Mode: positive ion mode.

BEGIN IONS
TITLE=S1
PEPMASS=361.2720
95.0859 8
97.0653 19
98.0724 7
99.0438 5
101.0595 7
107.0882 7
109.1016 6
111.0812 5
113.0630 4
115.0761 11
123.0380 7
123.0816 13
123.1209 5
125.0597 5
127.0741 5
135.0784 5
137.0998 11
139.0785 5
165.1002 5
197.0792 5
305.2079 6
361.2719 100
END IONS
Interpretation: Best ion formula, uncertain: C23H37O3+. RT 7.8 min.

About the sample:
Organism listed for the study: Homo sapiens
Mass spectrometer: maXis
Preparation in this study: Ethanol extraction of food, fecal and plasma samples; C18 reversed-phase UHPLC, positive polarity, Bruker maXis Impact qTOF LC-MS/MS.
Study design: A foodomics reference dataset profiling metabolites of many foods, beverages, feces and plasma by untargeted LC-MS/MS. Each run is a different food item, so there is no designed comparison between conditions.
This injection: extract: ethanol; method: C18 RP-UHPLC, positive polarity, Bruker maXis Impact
Project: CIAO C18-LC-MS/MS Positive Polarity
Tags: fecal, plasma, food
MassIVE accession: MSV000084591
